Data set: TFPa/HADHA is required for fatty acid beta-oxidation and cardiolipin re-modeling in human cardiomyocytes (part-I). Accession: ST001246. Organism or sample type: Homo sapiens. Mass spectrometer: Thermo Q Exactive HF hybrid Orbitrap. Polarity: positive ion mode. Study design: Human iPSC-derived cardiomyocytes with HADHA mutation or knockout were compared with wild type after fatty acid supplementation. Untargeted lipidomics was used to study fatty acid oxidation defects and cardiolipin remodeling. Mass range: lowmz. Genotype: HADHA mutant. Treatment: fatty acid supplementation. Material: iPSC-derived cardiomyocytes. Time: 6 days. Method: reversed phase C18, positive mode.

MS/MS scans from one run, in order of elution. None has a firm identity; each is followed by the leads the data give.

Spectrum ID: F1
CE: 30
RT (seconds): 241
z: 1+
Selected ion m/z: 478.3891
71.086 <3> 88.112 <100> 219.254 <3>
Best ion formula, uncertain: C29H52NO4+. Likely class: Steroids and steroid derivatives. Estimated probability 0.86.
Assigned peaks: 88.112 C5H14N+

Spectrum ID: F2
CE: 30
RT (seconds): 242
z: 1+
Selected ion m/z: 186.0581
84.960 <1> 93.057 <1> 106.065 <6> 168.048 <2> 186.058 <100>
Best ion formula, uncertain: C8H12NO2S+. The call may need more than this one scan. Estimated probability 0.81.
Assigned peaks: 93.057 C6H7N+• | 106.065 C7H8N+ (CH4O2S lost) | 168.048 C8H10NOS+ (H2O lost) | 186.058 C8H12NO2S+ (precursor)

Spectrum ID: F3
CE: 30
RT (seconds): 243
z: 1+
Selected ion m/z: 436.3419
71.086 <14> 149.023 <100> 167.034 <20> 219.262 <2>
C26H46NO4+; most likely C26H42O4 as [M+NH4]+. No structure assigned. Likely class: Benzene and substituted derivatives. Estimated probability 0.93.
Ranked candidates for C26H42O4 [M+NH4]+: Dinonyl phthalate, CCCCCCCCCOC(=O)c1ccccc1C(=O)OCCCCCCCCC: 11% | Octyl decyl phthalate, CCCCCCCCCCOC(=O)c1ccccc1C(=O)OCCCCCCCC: 5% | 1-O-heptyl 2-O-undecyl benzene-1,2-dicarboxylate, CCCCCCCCCCCOC(=O)c1ccccc1C(=O)OCCCCCCC: 4% | bis(2-ethylheptyl) benzene-1,2-dicarboxylate, CCCCCC(CC)COC(=O)c1ccccc1C(=O)OCC(CC)CCCCC: 3% | something else: 77%
Assigned peaks: 71.086 C5H11+ | 149.023 C8H5O3+ | 167.034 C8H7O4+

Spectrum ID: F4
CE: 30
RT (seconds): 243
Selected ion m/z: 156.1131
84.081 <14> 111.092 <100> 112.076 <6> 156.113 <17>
C7H14N3O+; most likely C7H13N3O as [M+H]+. No structure assigned. Likely class: Carboxylic acids and derivatives. Estimated probability 0.71.
Assigned peaks: 84.081 C5H10N+ (C2H4N2O lost) | 111.092 C6H11N2+ (CH3NO lost) | 112.076 C6H10NO+ (CH4N2 lost) | 156.113 C7H14N3O+ (precursor)

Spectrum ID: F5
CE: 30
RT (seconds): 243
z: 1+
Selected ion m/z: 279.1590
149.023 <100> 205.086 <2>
Tentatively Dibutyl phthalate, CCCCOC(=O)c1ccccc1C(=O)OCCCC or a related isomer (C16H22O4, [M+H]+). Likely class: Benzene and substituted derivatives. Estimated probability 0.62.
Ranked candidates for C16H22O4 [M+H]+: Dibutyl phthalate, CCCCOC(=O)c1ccccc1C(=O)OCCCC: 44% | Diisobutyl phthalate, CC(C)COC(=O)c1ccccc1C(=O)OCC(C)C: 7% | Octyl hydrogen phthalate, CCCCCCCCOC(=O)c1ccccc1C(=O)O: 5% | something else: 44%
Assigned peaks: 149.023 C8H5O3+

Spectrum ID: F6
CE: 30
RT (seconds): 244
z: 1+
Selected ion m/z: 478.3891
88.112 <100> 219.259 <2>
Best ion formula, uncertain: C29H52NO4+. Likely class: Steroids and steroid derivatives. Estimated probability 0.75.
Assigned peaks: 88.112 C5H14N+

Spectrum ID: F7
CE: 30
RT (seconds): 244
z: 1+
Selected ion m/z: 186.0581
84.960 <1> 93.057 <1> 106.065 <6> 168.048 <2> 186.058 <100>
Best ion formula, uncertain: C8H12NO2S+. The call may need more than this one scan. Estimated probability 0.81.
Assigned peaks: 93.057 C6H7N+• | 106.065 C7H8N+ (CH4O2S lost) | 168.048 C8H10NOS+ (H2O lost) | 186.058 C8H12NO2S+ (precursor)

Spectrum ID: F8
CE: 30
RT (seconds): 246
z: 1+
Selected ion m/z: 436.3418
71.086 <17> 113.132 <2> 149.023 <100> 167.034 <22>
C26H46NO4+; most likely C26H42O4 as [M+NH4]+. No structure assigned. Likely class: Benzene and substituted derivatives. Estimated probability 0.93.
Ranked candidates for C26H42O4 [M+NH4]+: Dinonyl phthalate, CCCCCCCCCOC(=O)c1ccccc1C(=O)OCCCCCCCCC: 11% | Octyl decyl phthalate, CCCCCCCCCCOC(=O)c1ccccc1C(=O)OCCCCCCCC: 5% | 1-O-heptyl 2-O-undecyl benzene-1,2-dicarboxylate, CCCCCCCCCCCOC(=O)c1ccccc1C(=O)OCCCCCCC: 4% | bis(2-ethylheptyl) benzene-1,2-dicarboxylate, CCCCCC(CC)COC(=O)c1ccccc1C(=O)OCC(CC)CCCCC: 3% | something else: 77%
Assigned peaks: 71.086 C5H11+ | 149.023 C8H5O3+ | 167.034 C8H7O4+

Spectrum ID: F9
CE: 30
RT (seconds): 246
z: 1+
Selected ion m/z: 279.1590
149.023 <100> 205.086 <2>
Tentatively Dibutyl phthalate, CCCCOC(=O)c1ccccc1C(=O)OCCCC or a related isomer (C16H22O4, [M+H]+). Likely class: Benzene and substituted derivatives. Estimated probability 0.57.
Ranked candidates for C16H22O4 [M+H]+: Dibutyl phthalate, CCCCOC(=O)c1ccccc1C(=O)OCCCC: 44% | Diisobutyl phthalate, CC(C)COC(=O)c1ccccc1C(=O)OCC(C)C: 6% | Octyl hydrogen phthalate, CCCCCCCCOC(=O)c1ccccc1C(=O)O: 5% | something else: 45%
Assigned peaks: 149.023 C8H5O3+

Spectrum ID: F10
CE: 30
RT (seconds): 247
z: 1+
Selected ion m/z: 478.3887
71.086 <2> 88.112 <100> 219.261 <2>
Best ion formula, uncertain: C29H52NO4+. Likely class: Steroids and steroid derivatives. Estimated probability 0.79.
Assigned peaks: 88.112 C5H14N+

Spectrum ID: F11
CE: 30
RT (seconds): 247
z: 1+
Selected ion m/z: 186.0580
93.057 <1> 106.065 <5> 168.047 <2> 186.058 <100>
Best ion formula, uncertain: C8H12NO2S+. The call may need more than this one scan. Estimated probability 0.73.
Assigned peaks: 93.057 C6H7N+• | 106.065 C7H8N+ (CH4O2S lost) | 168.047 C8H10NOS+ (H2O lost) | 186.058 C8H12NO2S+ (precursor)

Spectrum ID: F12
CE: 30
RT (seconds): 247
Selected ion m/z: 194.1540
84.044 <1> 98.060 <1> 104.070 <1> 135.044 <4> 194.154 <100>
Best ion formula, uncertain: C12H20NO+. The call may need more than this one scan.

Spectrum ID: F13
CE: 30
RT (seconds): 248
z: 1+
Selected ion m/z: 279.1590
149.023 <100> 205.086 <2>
Tentatively Dibutyl phthalate, CCCCOC(=O)c1ccccc1C(=O)OCCCC or a related isomer (C16H22O4, [M+H]+). Likely class: Benzene and substituted derivatives. Estimated probability 0.59.
Ranked candidates for C16H22O4 [M+H]+: Dibutyl phthalate, CCCCOC(=O)c1ccccc1C(=O)OCCCC: 44% | Diisobutyl phthalate, CC(C)COC(=O)c1ccccc1C(=O)OCC(C)C: 7% | Octyl hydrogen phthalate, CCCCCCCCOC(=O)c1ccccc1C(=O)O: 5% | something else: 44%
Assigned peaks: 149.023 C8H5O3+

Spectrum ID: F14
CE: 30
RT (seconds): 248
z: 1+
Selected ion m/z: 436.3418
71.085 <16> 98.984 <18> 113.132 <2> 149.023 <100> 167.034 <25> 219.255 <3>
C26H46NO4+; most likely C26H42O4 as [M+NH4]+. No structure assigned. Likely class: Benzene and substituted derivatives. Estimated probability 0.93.
Ranked candidates for C26H42O4 [M+NH4]+: Dinonyl phthalate, CCCCCCCCCOC(=O)c1ccccc1C(=O)OCCCCCCCCC: 11% | Octyl decyl phthalate, CCCCCCCCCCOC(=O)c1ccccc1C(=O)OCCCCCCCC: 5% | 1-O-heptyl 2-O-undecyl benzene-1,2-dicarboxylate, CCCCCCCCCCCOC(=O)c1ccccc1C(=O)OCCCCCCC: 4% | bis(2-ethylheptyl) benzene-1,2-dicarboxylate, CCCCCC(CC)COC(=O)c1ccccc1C(=O)OCC(CC)CCCCC: 3% | something else: 77%
Assigned peaks: 71.085 C5H11+ | 149.023 C8H5O3+ | 167.034 C8H7O4+

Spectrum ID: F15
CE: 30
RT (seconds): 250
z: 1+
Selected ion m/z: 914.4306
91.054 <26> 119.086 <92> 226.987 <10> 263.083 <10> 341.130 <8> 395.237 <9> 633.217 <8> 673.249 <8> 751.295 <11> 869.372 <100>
Losses from the precursor: C2H7N to 869.372. Low-mass fragments fit 119.086 C9H11+, 91.054 C7H7+.

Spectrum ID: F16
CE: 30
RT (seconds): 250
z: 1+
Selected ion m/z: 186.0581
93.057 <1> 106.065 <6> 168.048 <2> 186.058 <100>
Best ion formula, uncertain: C8H12NO2S+. The call may need more than this one scan. Estimated probability 0.82.
Assigned peaks: 93.057 C6H7N+• | 106.065 C7H8N+ (CH4O2S lost) | 168.048 C8H10NOS+ (H2O lost) | 186.058 C8H12NO2S+ (precursor)

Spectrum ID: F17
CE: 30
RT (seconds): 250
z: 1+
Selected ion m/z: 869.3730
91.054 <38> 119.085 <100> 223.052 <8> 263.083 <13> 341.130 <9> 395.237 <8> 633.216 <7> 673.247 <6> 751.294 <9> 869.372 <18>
C53H59O7P2+; most likely C53H58O7P2 as [M+H]+. No structure assigned. Estimated probability 0.79.
Ranked candidates for C53H58O7P2 [M+H]+: CC(C)(c1ccccc1)c1ccc(OP2OCC3(CO2)COP(=O)(Oc2ccc(C(C)(C)c4ccccc4)cc2C(C)(C)c2ccccc2)OC3)c(C(C)(C)c2ccccc2)c1 (in silico): 15% | something else: 85%
Assigned peaks: 91.054 C7H7+ | 119.085 C9H11+ | 223.052 C11H12O3P+ | 263.083 C14H16O3P+ | 341.130 C20H22O3P+ | 395.237 C29H31O+ | 633.216 C35H39O7P2+ | 673.247 C38H43O7P2+ | 751.294 C44H49O7P2+ | 869.372 C53H59O7P2+ (precursor)

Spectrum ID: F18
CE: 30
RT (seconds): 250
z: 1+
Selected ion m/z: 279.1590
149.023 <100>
Tentatively Dibutyl phthalate, CCCCOC(=O)c1ccccc1C(=O)OCCCC or a related isomer (C16H22O4, [M+H]+). Likely class: Benzene and substituted derivatives. Estimated probability 0.60.
Ranked candidates for C16H22O4 [M+H]+: Dibutyl phthalate, CCCCOC(=O)c1ccccc1C(=O)OCCCC: 44% | Diisobutyl phthalate, CC(C)COC(=O)c1ccccc1C(=O)OCC(C)C: 6% | Octyl hydrogen phthalate, CCCCCCCCOC(=O)c1ccccc1C(=O)O: 5% | something else: 45%
Assigned peaks: 149.023 C8H5O3+

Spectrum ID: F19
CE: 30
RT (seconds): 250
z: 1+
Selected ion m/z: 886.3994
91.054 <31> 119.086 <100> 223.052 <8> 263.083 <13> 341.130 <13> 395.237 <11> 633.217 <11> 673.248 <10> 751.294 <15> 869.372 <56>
C53H62NO7P2+; most likely C53H58O7P2 as [M+NH4]+. No structure assigned. Likely class: Benzene and substituted derivatives. Estimated probability 0.80.
Ranked candidates for C53H58O7P2 [M+NH4]+: CC(C)(c1ccccc1)c1ccc(OP2OCC3(CO2)COP(=O)(Oc2ccc(C(C)(C)c4ccccc4)cc2C(C)(C)c2ccccc2)OC3)c(C(C)(C)c2ccccc2)c1 (in silico): 12% | CC(C)(c1ccccc1)c1ccc(OP2(=O)OCC3(CO2)COP(=O)(c2ccc(C(C)(C)c4ccccc4)cc2C(C)(C)c2ccccc2)OC3)c(C(C)(C)c2ccccc2)c1 (in silico): 5% | something else: 83%
Assigned peaks: 91.054 C7H7+ | 119.086 C9H11+ | 223.052 C11H12O3P+ | 263.083 C14H16O3P+ | 341.130 C20H22O3P+ | 395.237 C29H31O+ | 673.248 C38H43O7P2+ | 751.294 C44H49O7P2+ | 869.372 C53H59O7P2+ (NH3 lost)

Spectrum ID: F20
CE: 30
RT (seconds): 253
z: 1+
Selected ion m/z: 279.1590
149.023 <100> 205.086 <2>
Tentatively Dibutyl phthalate, CCCCOC(=O)c1ccccc1C(=O)OCCCC or a related isomer (C16H22O4, [M+H]+). Likely class: Benzene and substituted derivatives. Estimated probability 0.61.
Ranked candidates for C16H22O4 [M+H]+: Dibutyl phthalate, CCCCOC(=O)c1ccccc1C(=O)OCCCC: 44% | Diisobutyl phthalate, CC(C)COC(=O)c1ccccc1C(=O)OCC(C)C: 6% | Octyl hydrogen phthalate, CCCCCCCCOC(=O)c1ccccc1C(=O)O: 5% | something else: 45%
Assigned peaks: 149.023 C8H5O3+

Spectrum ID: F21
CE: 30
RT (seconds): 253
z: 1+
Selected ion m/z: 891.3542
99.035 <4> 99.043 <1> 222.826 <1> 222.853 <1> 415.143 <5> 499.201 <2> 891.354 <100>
C53H58NaO7P2+; most likely C53H58O7P2 as [M+Na]+. No structure assigned. Likely class: Benzene and substituted derivatives. Another ion of the same compound would help confirm this. Estimated probability 0.75.
Assigned peaks: 99.043 C5H7O2+ | 891.354 C53H58NaO7P2+ (precursor)

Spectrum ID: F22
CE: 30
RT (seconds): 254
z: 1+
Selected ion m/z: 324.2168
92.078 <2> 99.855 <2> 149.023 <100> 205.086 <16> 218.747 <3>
Tentatively 2-O-(3-methylbutyl) 1-O-pentyl benzene-1,2-dicarboxylate, CCCCCOC(=O)c1ccccc1C(=O)OCCC(C)C or a related isomer (C18H26O4, [M+NH4]+). Likely class: Benzene and substituted derivatives. Estimated probability 0.50.
Assigned peaks: 149.023 C8H5O3+

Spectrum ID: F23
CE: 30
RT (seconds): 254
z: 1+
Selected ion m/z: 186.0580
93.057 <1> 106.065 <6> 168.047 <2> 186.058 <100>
Best ion formula, uncertain: C8H12NO2S+. The call may need more than this one scan. Estimated probability 0.64.
Assigned peaks: 93.057 C6H7N+• | 106.065 C7H8N+ (CH4O2S lost) | 168.047 C8H10NOS+ (H2O lost) | 186.058 C8H12NO2S+ (precursor)

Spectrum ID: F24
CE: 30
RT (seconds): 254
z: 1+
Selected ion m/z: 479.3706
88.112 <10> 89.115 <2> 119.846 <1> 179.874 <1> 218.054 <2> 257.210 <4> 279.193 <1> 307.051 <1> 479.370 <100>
The ion is C27H52NaO5+. Another ion of the same compound would help confirm this.

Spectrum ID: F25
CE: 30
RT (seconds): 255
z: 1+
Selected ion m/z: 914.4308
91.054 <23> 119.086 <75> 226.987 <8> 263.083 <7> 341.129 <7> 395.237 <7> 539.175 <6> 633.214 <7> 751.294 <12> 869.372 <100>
Losses from the precursor: C2H7N to 869.372. Low-mass fragments fit 119.086 C9H11+, 91.054 C7H7+.

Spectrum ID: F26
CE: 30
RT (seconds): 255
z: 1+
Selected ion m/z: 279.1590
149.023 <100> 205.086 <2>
Tentatively Dibutyl phthalate, CCCCOC(=O)c1ccccc1C(=O)OCCCC or a related isomer (C16H22O4, [M+H]+). Likely class: Benzene and substituted derivatives. Estimated probability 0.61.
Ranked candidates for C16H22O4 [M+H]+: Dibutyl phthalate, CCCCOC(=O)c1ccccc1C(=O)OCCCC: 44% | Diisobutyl phthalate, CC(C)COC(=O)c1ccccc1C(=O)OCC(C)C: 6% | Octyl hydrogen phthalate, CCCCCCCCOC(=O)c1ccccc1C(=O)O: 5% | something else: 45%
Assigned peaks: 149.023 C8H5O3+

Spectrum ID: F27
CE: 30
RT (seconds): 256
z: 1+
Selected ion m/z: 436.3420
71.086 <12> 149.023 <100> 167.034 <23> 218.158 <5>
C26H46NO4+; most likely C26H42O4 as [M+NH4]+. No structure assigned. Likely class: Benzene and substituted derivatives. Estimated probability 0.93.
Ranked candidates for C26H42O4 [M+NH4]+: Dinonyl phthalate, CCCCCCCCCOC(=O)c1ccccc1C(=O)OCCCCCCCCC: 11% | Octyl decyl phthalate, CCCCCCCCCCOC(=O)c1ccccc1C(=O)OCCCCCCCC: 5% | 1-O-heptyl 2-O-undecyl benzene-1,2-dicarboxylate, CCCCCCCCCCCOC(=O)c1ccccc1C(=O)OCCCCCCC: 4% | bis(2-ethylheptyl) benzene-1,2-dicarboxylate, CCCCCC(CC)COC(=O)c1ccccc1C(=O)OCC(CC)CCCCC: 3% | something else: 77%
Assigned peaks: 71.086 C5H11+ | 149.023 C8H5O3+ | 167.034 C8H7O4+

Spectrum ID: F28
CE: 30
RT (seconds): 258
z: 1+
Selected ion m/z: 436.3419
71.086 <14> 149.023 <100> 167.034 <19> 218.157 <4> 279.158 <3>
C26H46NO4+; most likely C26H42O4 as [M+NH4]+. No structure assigned. Likely class: Benzene and substituted derivatives. Estimated probability 0.93.
Ranked candidates for C26H42O4 [M+NH4]+: Dinonyl phthalate, CCCCCCCCCOC(=O)c1ccccc1C(=O)OCCCCCCCCC: 11% | Octyl decyl phthalate, CCCCCCCCCCOC(=O)c1ccccc1C(=O)OCCCCCCCC: 5% | 1-O-heptyl 2-O-undecyl benzene-1,2-dicarboxylate, CCCCCCCCCCCOC(=O)c1ccccc1C(=O)OCCCCCCC: 4% | bis(2-ethylheptyl) benzene-1,2-dicarboxylate, CCCCCC(CC)COC(=O)c1ccccc1C(=O)OCC(CC)CCCCC: 3% | something else: 77%
Assigned peaks: 71.086 C5H11+ | 149.023 C8H5O3+ | 167.034 C8H7O4+

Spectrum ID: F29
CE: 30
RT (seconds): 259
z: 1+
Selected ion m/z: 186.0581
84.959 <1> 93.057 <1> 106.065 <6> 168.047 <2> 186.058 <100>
Best ion formula, uncertain: C8H12NO2S+. The call may need more than this one scan. Estimated probability 0.80.
Assigned peaks: 93.057 C6H7N+• | 106.065 C7H8N+ (CH4O2S lost) | 168.047 C8H10NOS+ (H2O lost) | 186.058 C8H12NO2S+ (precursor)

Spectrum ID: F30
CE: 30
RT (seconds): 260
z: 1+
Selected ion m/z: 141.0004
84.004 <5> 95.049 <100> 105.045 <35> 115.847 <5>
The ion is C6H5O2S+. This scan alone may not settle the call. Some main peaks are unassigned, so the spectrum may be mixed.

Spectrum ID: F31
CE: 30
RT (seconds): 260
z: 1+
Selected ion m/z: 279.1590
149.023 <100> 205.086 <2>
Tentatively Dibutyl phthalate, CCCCOC(=O)c1ccccc1C(=O)OCCCC or a related isomer (C16H22O4, [M+H]+). Likely class: Benzene and substituted derivatives. Estimated probability 0.57.
Ranked candidates for C16H22O4 [M+H]+: Dibutyl phthalate, CCCCOC(=O)c1ccccc1C(=O)OCCCC: 44% | Diisobutyl phthalate, CC(C)COC(=O)c1ccccc1C(=O)OCC(C)C: 7% | Octyl hydrogen phthalate, CCCCCCCCOC(=O)c1ccccc1C(=O)O: 6% | something else: 43%
Assigned peaks: 149.023 C8H5O3+

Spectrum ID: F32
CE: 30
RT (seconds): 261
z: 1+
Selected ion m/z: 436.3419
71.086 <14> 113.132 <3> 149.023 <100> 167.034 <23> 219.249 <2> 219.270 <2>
C26H46NO4+; most likely C26H42O4 as [M+NH4]+. No structure assigned. Likely class: Benzene and substituted derivatives. Estimated probability 0.93.
Ranked candidates for C26H42O4 [M+NH4]+: Dinonyl phthalate, CCCCCCCCCOC(=O)c1ccccc1C(=O)OCCCCCCCCC: 11% | Octyl decyl phthalate, CCCCCCCCCCOC(=O)c1ccccc1C(=O)OCCCCCCCC: 5% | 1-O-heptyl 2-O-undecyl benzene-1,2-dicarboxylate, CCCCCCCCCCCOC(=O)c1ccccc1C(=O)OCCCCCCC: 4% | bis(2-ethylheptyl) benzene-1,2-dicarboxylate, CCCCCC(CC)COC(=O)c1ccccc1C(=O)OCC(CC)CCCCC: 3% | something else: 77%
Assigned peaks: 71.086 C5H11+ | 149.023 C8H5O3+ | 167.034 C8H7O4+

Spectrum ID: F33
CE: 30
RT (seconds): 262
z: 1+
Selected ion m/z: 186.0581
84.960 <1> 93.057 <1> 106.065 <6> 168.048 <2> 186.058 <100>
Best ion formula, uncertain: C8H12NO2S+. The call may need more than this one scan. Estimated probability 0.81.
Assigned peaks: 93.057 C6H7N+• | 106.065 C7H8N+ (CH4O2S lost) | 168.048 C8H10NOS+ (H2O lost) | 186.058 C8H12NO2S+ (precursor)

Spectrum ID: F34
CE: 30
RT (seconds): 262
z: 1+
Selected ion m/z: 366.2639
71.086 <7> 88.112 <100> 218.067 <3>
Best ion formula, uncertain: C21H36NO4+. Estimated probability 0.74.
Assigned peaks: 71.086 C5H11+ | 88.112 C5H14N+
